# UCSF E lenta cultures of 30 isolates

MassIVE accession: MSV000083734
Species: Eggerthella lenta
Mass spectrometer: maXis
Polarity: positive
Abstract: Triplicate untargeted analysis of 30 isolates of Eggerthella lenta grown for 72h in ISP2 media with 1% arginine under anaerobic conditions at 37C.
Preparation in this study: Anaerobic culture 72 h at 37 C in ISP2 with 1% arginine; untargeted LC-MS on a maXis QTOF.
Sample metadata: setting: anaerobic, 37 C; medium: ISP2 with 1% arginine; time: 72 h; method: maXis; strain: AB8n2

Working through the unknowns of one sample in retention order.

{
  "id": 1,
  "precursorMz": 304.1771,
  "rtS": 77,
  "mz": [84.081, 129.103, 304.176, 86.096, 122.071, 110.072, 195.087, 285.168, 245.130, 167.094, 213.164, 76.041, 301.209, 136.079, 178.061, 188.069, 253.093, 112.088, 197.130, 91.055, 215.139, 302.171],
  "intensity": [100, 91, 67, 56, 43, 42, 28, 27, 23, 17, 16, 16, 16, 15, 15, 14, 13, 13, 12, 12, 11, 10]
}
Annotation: Tentatively N=C(N)NCCCC1NC(=O)C(Cc2ccccc2)NC1=O or a related isomer (C15H21N5O2, [M+H]+). A better scan would help confirm this.
Annotated peaks: 245.130 C14H17N2O2+ loss of CH5N3; 195.087 C8H11N4O2+; 188.069 C9H8N4O+•; 178.061 C8H8N3O2+; 167.094 C7H11N4O+; 129.103 C6H13N2O+; 122.071 C6H8N3+; 110.072 C5H8N3+; 91.055 C7H7+; 86.096 C5H12N+; 84.081 C5H10N+
Structure candidates for C15H21N5O2 [M+H]+, most likely first: N=C(N)NCCCC1NC(=O)C(Cc2ccccc2)NC1=O 0.66; none of these 0.34

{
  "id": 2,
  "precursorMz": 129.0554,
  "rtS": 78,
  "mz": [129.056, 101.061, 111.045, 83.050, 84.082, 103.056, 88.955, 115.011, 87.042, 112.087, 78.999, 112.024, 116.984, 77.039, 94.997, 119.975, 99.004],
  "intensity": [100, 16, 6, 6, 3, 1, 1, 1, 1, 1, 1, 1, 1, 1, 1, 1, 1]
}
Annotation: Neutral losses: H2O to 111.045, CO to 101.061, CH2O2 to 83.050. Low-mass fragments fit 111.045 C6H7O2+. No confident formula. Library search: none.

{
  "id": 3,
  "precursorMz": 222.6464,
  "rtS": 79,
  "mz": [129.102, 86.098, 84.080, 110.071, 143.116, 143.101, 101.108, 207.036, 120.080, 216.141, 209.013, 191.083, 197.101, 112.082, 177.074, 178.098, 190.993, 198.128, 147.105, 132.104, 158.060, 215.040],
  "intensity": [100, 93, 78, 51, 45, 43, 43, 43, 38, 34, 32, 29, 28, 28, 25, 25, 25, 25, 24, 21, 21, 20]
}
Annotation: No confident formula. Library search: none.

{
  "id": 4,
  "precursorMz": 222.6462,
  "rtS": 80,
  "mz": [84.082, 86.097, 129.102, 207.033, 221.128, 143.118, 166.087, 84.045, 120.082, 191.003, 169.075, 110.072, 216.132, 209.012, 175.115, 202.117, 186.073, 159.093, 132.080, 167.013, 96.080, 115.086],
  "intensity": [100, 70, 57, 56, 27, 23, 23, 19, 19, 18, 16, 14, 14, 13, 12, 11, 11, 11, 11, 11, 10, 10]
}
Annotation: No confident formula. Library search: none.

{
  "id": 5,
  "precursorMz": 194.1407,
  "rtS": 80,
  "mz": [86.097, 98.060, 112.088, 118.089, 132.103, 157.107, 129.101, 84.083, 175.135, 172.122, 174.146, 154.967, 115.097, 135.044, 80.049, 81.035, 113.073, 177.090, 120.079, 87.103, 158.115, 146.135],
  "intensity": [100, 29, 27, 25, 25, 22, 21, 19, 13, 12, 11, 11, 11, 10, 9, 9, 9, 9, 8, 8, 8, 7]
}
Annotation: Best ion formula, uncertain: C9H16N5+. A better scan would help confirm this.

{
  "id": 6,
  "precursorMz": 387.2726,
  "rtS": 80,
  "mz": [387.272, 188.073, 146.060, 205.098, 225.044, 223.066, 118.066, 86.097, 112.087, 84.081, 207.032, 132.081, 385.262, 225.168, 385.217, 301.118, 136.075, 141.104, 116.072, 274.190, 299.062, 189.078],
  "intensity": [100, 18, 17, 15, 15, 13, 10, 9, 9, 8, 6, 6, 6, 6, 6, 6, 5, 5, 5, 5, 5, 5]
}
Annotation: Likely formula C17H34N6O4 ([M+H]+, ion C17H35N6O4+). A better scan would help confirm this.
Annotated peaks: 387.272 precursor; 225.168 C6H21N6O3+; 205.098 C11H13N2O2+; 146.060 C9H8NO+; 136.075 C8H10NO+; 132.081 C9H10N+; 118.066 C8H8N+; 116.072 C5H10NO2+; 112.087 C5H10N3+; 86.097 C5H12N+; 84.081 C5H10N+

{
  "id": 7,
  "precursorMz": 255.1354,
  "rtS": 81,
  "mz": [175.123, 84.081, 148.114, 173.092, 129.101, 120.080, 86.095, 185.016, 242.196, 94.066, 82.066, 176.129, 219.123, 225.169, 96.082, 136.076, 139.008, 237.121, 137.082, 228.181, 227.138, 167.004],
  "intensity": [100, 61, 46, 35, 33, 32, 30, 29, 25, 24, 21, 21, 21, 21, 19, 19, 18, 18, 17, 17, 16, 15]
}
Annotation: Best ion formula, uncertain: C12H19N2O4+.
Annotated peaks: 227.138 C11H19N2O3+ loss of CO; 175.123 C11H15N2+ loss of CH4O4; 173.092 C7H13N2O3+ loss of C5H6O; 137.082 C5H13O4+; 136.076 C8H10NO+; 120.080 C8H10N+; 96.082 C6H10N+; 94.066 C6H8N+; 84.081 C5H10N+; 82.066 C5H8N+

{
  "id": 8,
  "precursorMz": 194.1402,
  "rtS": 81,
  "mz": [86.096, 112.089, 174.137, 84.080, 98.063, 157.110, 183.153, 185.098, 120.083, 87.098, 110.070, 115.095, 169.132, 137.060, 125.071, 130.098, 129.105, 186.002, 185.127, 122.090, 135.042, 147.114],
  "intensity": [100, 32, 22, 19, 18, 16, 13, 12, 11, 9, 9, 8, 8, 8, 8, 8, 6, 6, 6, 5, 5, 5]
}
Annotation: Best ion formula, uncertain: C8H20NO4+. A better scan would help confirm this.
Annotated peaks: 86.096 C5H12N+; 84.080 C5H10N+

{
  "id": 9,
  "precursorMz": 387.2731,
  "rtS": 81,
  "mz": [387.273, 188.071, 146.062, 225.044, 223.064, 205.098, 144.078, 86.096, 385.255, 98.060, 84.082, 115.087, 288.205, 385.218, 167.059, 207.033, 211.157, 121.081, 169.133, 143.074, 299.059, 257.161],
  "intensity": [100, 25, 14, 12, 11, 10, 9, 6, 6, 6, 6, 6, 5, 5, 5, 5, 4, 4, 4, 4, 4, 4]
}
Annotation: Low-mass fragments fit 115.087 C5H11N2O+, 86.096 C5H12N+, 84.082 C5H10N+. No confident formula. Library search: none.

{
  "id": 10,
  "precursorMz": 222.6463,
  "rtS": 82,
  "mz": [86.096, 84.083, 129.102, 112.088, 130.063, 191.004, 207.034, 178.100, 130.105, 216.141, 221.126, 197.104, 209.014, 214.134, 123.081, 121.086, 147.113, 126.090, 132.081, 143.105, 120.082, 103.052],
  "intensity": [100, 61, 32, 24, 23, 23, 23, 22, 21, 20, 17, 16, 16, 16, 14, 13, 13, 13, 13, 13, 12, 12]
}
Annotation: No confident formula. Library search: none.

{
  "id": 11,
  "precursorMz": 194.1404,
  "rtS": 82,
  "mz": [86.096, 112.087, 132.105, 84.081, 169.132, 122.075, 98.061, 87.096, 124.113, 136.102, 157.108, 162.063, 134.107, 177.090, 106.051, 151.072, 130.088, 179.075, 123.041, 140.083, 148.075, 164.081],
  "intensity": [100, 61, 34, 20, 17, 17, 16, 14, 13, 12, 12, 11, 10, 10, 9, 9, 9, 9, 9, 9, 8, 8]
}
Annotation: Likely formula C9H15N5 ([M+H]+, ion C9H16N5+). A better scan would help confirm this.
Annotated peaks: 112.087 C5H10N3+ loss of C4H6N2; 86.096 C5H12N+; 84.081 C5H10N+

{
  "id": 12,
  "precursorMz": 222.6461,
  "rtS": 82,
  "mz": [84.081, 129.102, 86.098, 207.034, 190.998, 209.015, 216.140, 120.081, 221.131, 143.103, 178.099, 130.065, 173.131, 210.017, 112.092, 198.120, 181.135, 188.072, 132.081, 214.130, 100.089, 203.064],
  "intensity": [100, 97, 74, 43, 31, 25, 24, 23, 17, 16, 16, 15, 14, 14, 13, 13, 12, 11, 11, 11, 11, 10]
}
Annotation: No confident formula. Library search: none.

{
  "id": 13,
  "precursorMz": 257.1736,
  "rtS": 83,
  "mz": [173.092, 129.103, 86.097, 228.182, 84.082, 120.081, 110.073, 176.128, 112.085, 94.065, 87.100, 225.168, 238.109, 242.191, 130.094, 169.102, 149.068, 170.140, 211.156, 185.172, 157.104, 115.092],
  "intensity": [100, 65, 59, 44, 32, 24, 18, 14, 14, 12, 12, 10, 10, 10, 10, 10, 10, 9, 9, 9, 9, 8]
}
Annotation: Low-mass fragments fit 120.081 C8H10N+, 94.065 C6H8N+, 86.097 C5H12N+. No confident formula. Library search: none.

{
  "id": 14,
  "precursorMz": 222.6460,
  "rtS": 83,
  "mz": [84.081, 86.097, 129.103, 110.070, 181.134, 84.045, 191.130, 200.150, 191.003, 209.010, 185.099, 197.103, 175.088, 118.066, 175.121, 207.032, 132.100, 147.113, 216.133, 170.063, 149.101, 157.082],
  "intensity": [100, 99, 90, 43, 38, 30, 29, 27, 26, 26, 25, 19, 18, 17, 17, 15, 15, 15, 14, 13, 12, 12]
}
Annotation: No confident formula. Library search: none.

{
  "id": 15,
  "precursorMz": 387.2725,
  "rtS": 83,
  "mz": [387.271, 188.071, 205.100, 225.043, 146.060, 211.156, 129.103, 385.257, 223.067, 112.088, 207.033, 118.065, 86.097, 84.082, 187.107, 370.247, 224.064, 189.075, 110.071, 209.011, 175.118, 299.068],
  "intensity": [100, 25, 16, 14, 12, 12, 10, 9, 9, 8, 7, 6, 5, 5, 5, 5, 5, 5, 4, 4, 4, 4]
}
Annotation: Likely formula C17H34N6O4 ([M+H]+, ion C17H35N6O4+). A better scan would help confirm this.
Annotated peaks: 387.271 precursor; 370.247 C17H32N5O4+ loss of NH3; 211.156 C10H19N4O+; 188.071 C11H10NO2+; 187.107 C8H15N2O3+; 146.060 C9H8NO+; 129.103 C6H13N2O+; 118.065 C8H8N+; 110.071 C5H8N3+; 86.097 C5H12N+; 84.082 C5H10N+

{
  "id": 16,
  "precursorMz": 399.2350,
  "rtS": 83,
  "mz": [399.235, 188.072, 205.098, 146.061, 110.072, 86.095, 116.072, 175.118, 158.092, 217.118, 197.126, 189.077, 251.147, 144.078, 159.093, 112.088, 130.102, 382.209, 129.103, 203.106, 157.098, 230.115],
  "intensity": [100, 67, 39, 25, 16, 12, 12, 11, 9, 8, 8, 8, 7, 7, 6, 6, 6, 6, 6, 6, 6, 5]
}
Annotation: Tentatively Pyroglutamylisoleucylarginine, CCC(C)C(NC(=O)C1CCC(=O)N1)C(=O)NC(CCCN=C(N)N)C(=O)O or a related isomer (C17H30N6O5, [M+H]+).
Annotated peaks: 399.235 precursor; 382.209 C17H28N5O5+ loss of NH3; 251.147 C7H19N6O4+; 217.118 C9H17N2O4+; 205.098 C11H13N2O2+; 197.126 C5H17N4O4+; 188.072 C11H10NO2+; 175.118 C6H15N4O2+; 158.092 C6H12N3O2+; 157.098 C7H13N2O2+; 146.061 C9H8NO+; 129.103 C6H13N2O+; 116.072 C5H10NO2+; 112.088 C5H10N3+; 110.072 C5H8N3+

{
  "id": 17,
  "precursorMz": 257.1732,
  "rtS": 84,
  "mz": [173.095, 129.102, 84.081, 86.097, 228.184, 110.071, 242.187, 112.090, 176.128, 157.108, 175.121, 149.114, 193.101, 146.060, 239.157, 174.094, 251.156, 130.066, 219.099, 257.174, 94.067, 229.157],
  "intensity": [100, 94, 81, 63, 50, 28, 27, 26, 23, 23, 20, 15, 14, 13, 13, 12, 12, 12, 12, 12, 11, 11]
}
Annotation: Low-mass fragments fit 110.071 C5H8N3+, 86.097 C5H12N+, 84.081 C5H10N+. No confident formula. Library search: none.

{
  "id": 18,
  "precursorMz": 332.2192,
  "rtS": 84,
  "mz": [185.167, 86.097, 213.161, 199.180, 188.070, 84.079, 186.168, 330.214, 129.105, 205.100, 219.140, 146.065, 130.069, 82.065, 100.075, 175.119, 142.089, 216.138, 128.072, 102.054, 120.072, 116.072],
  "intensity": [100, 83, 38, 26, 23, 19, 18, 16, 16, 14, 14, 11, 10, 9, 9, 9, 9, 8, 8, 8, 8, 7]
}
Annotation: Composition C15H30N3O5+; not identified further. A better scan would help confirm this.

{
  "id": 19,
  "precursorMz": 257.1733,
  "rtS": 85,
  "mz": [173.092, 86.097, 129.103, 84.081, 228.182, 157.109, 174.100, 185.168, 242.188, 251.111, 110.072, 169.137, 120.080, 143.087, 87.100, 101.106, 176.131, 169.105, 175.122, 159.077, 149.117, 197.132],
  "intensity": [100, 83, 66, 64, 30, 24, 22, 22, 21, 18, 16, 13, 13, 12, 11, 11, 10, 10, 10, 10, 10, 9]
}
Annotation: Low-mass fragments fit 149.117 C7H17O3+, 120.080 C8H10N+, 86.097 C5H12N+, 84.081 C5H10N+. No confident formula. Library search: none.

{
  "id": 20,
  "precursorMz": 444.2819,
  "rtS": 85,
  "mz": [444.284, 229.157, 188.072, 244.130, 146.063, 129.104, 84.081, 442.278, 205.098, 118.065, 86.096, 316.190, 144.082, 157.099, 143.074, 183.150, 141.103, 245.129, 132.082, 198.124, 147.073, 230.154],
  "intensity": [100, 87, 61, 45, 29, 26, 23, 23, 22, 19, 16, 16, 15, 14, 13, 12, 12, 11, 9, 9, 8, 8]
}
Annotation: Likely formula C20H37N5O6 ([M+H]+, ion C20H38N5O6+). A better scan would help confirm this.
Annotated peaks: 244.130 C10H18N3O4+; 230.154 C15H20NO+; 229.157 C11H21N2O3+; 205.098 C11H13N2O2+; 198.124 C9H16N3O2+; 188.072 C11H10NO2+; 183.150 C10H19N2O+; 144.082 C10H10N+; 143.074 C10H9N+•; 141.103 C7H13N2O+; 118.065 C8H8N+; 86.096 C5H12N+; 84.081 C5H10N+

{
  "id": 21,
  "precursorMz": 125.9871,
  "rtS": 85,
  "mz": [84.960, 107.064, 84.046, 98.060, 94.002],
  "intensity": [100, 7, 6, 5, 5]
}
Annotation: Probably not a sample metabolite as such: calcium adduct ion, CaC3H4NO2+.

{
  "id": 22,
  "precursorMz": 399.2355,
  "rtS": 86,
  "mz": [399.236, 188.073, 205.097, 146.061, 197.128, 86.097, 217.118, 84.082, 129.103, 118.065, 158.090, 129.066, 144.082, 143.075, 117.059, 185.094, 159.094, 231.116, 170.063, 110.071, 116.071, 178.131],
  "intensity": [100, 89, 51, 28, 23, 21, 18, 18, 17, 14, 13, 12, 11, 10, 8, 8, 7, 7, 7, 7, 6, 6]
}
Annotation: Best ion formula, uncertain: C17H31N6O5+.
Annotated peaks: 217.118 C9H17N2O4+; 205.097 C11H13N2O2+; 197.128 C10H17N2O2+; 146.061 C9H8NO+; 144.082 C10H10N+; 129.103 C6H13N2O+; 129.066 C5H9N2O2+; 118.065 C8H8N+; 116.071 C5H10NO2+; 110.071 C5H8N3+; 86.097 C5H12N+; 84.082 C5H10N+
